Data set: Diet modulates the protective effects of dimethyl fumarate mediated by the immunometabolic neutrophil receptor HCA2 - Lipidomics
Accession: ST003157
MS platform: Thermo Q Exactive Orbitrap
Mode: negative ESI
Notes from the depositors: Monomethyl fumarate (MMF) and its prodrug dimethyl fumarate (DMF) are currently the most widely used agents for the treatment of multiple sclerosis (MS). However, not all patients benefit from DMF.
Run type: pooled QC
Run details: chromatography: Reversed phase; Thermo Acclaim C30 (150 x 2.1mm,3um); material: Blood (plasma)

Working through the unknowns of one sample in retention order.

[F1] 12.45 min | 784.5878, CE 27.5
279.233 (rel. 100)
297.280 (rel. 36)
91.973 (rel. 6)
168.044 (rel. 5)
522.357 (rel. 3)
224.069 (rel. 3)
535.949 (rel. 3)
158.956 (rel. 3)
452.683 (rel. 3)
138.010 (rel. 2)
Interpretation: Likely formula C44H84NO8P ([M-H]-, ion C44H83NO8P-). Likely class: Glycerophospholipids. (p = 0.85).
Peak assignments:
- m/z 168.044 C4H11NO4P-
- m/z 279.233 C18H31O2-
- m/z 297.280 C19H37O2-

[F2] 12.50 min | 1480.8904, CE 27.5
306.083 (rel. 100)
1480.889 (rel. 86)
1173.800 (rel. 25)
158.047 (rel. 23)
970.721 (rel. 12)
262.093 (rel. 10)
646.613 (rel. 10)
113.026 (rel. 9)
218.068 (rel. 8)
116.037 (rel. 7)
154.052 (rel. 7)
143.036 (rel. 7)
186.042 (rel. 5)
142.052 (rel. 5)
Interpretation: Tentative composition C73H130N3O27-. (p = 0.83).
Peak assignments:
- m/z 113.026 C5H5O3-
- m/z 116.037 C4H6NO3-
- m/z 142.052 C6H8NO3-
- m/z 143.036 C6H7O4-
- m/z 154.052 C7H8NO3-
- m/z 158.047 C6H8NO4-
- m/z 186.042 C7H8NO5-
- m/z 218.068 C8H12NO6-
- m/z 262.093 C10H16NO7-
- m/z 306.083 C11H16NO9-
- m/z 1480.889 C73H130N3O27- (precursor)

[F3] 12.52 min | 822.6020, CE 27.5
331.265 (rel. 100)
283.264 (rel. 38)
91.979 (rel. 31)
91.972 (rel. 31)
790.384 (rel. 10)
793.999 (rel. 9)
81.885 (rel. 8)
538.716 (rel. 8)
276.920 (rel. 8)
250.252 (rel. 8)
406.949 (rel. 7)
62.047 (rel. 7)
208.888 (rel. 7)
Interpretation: Likely formula C47H86NO8P ([M-H]-, ion C47H85NO8P-). This scan alone may not settle the call. (p = 0.88).
Peak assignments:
- m/z 283.264 C18H35O2-
- m/z 331.265 C22H35O2-
Candidates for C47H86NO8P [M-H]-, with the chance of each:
- CCCCCC=CCC=CCC=CCC=CCCCCCC(=O)OC(COC(=O)CCCCCCCCCCCCCCCCC)COP(=O)(O)OCCN(C)C 16%
- CCCCCC=CCC=CCC=CCC=CCCCCCC(=O)OCC(COP(=O)(O)OCCN(C)C)OC(=O)CCCCCCCCCCCCCCCCC 8%
- CCCCCC=CCC=CCC=CCCCCCCC(=O)OCC(COP(=O)(O)OCCN(C)C)OC(=O)CCCCCCCCCC=CCCCCCCCC 4%
- other 72%

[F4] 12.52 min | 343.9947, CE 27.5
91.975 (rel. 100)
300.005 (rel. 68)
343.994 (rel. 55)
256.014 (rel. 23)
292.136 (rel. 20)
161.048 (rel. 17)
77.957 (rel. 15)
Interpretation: Neutral losses: CO2 to 300.005.

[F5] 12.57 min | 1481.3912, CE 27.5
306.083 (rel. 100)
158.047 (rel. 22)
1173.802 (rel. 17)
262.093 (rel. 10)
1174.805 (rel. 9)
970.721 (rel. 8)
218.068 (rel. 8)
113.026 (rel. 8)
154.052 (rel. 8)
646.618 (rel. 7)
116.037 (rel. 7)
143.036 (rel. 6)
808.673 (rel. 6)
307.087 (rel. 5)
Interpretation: Fragments with one fitting formula: 154.052 C7H8NO3-, 113.026 C5H5O3-.

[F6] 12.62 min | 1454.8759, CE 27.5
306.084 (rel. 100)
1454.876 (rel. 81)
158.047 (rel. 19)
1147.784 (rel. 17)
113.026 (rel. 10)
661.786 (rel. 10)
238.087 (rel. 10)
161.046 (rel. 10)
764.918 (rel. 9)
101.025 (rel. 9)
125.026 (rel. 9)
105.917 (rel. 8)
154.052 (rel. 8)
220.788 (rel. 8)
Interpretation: Tentatively CCCCCCCCCCCCCC=CC(O)C(COC1OC(CO)C(OC2OC(CO)C(OC3OC(CO)C(O)C(O)C3NC(C)=O)C(OC3(C(=O)O)CC(O)C(NC(=O)CO)C(C(O)C(O)CO)O3)C2O)C(O)C1O)NC(=O)CCCCCCCCCCCCCCCCCCCCC or a related isomer (C71H129N3O27, [M-H]-). This scan alone may not settle the call. (p = 0.51).
Peak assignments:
- m/z 101.025 C4H5O3-
- m/z 125.026 C6H5O3-
- m/z 154.052 C7H8NO3-
- m/z 158.047 C6H8NO4-
- m/z 161.046 C6H9O5-
- m/z 238.087 C15H12NO2-
- m/z 306.084 C11H16NO9-
- m/z 1454.876 C71H128N3O27- (precursor)
Candidates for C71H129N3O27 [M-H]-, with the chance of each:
- CCCCCCCCCCCCCC=CC(O)C(COC1OC(CO)C(OC2OC(CO)C(OC3OC(CO)C(O)C(O)C3NC(C)=O)C(OC3(C(=O)O)CC(O)C(NC(=O)CO)C(C(O)C(O)CO)O3)C2O)C(O)C1O)NC(=O)CCCCCCCCCCCCCCCCCCCCC 12%
- other 88%

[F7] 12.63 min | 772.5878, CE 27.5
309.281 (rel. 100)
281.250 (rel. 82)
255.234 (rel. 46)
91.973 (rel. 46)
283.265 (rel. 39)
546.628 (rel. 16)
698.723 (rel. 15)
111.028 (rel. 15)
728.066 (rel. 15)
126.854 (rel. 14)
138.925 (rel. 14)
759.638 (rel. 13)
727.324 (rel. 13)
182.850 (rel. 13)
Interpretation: Likely the lipid PE 38:1 (C43H84NO8P, [M-H]-). This scan alone may not settle the call. (p = 0.83).
Peak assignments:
- m/z 255.234 C16H31O2-
- m/z 281.250 C18H33O2-
- m/z 283.265 C18H35O2-
- m/z 309.281 C20H37O2-

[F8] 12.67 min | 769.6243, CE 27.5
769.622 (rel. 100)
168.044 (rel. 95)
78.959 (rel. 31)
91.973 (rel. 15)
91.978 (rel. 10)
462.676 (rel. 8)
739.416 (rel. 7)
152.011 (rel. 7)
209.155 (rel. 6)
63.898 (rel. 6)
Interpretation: Tentatively the lipid SM 39:2;O2 (C44H87N2O6P, [M-H]-). (p = 0.62).
Peak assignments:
- m/z 78.959 O3P-
- m/z 168.044 C4H11NO4P-
- m/z 209.155 C13H21O2-
- m/z 769.622 C44H86N2O6P- (precursor)

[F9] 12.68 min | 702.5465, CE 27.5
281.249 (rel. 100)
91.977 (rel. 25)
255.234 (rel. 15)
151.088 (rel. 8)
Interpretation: Likely the lipid PE O-34:1 (C39H78NO7P, [M-H]-). This scan alone may not settle the call. (p = 0.75).
Peak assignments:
- m/z 255.234 C16H31O2-
- m/z 281.249 C18H33O2-

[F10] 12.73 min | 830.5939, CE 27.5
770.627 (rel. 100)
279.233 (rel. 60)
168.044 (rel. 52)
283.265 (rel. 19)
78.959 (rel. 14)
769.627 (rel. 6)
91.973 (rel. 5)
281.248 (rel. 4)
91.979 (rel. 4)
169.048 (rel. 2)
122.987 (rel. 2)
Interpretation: The ion is C45H85NO10P-. (p = 0.98) The spectrum may be mixed.
Peak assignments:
- m/z 78.959 O3P-
- m/z 168.044 C4H11NO4P-
- m/z 279.233 C18H31O2-
- m/z 281.248 C18H33O2-
- m/z 283.265 C18H35O2-

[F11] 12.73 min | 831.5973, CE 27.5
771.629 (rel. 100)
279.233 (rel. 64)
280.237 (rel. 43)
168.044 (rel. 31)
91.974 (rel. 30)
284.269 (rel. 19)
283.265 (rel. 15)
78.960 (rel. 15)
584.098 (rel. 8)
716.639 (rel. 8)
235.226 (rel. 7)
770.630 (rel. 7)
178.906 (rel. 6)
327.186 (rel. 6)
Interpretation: The ion is C45H85NO10P-. What was isolated is the M+1 isotope of that ion. The spectrum may be mixed.

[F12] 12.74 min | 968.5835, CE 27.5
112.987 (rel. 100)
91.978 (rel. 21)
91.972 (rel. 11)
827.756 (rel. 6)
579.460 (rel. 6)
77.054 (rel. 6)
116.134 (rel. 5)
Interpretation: Tentative composition C49H86F3NO12P-. This ion alone may not settle the call. (p = 0.78).
Peak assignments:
- m/z 112.987 C2F3O2-

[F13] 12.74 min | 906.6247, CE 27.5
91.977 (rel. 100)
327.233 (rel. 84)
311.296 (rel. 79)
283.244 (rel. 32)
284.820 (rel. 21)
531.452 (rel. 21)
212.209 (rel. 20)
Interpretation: Tentative composition C51H89NO10P-. (p = 0.71).
Peak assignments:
- m/z 283.244 C21H31-
- m/z 311.296 C20H39O2-

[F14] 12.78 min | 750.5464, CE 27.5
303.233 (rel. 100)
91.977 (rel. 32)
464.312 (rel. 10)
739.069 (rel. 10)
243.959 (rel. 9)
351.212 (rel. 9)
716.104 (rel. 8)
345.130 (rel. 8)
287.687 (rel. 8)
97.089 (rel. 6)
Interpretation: Likely formula C43H78NO7P ([M-H]-, ion C43H77NO7P-). (p = 0.80).
Peak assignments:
- m/z 303.233 C20H31O2-

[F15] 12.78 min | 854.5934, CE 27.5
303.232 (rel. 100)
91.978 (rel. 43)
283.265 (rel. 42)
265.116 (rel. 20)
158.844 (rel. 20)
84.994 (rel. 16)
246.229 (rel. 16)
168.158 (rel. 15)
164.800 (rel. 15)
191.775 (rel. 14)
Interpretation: Likely the lipid PC 38:4 (C46H84NO8P, [M+HCOO]-). This scan alone may not settle the call. (p = 0.89).
Peak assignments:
- m/z 84.994 C3HO3-
- m/z 283.265 C18H35O2-
- m/z 303.232 C20H31O2-
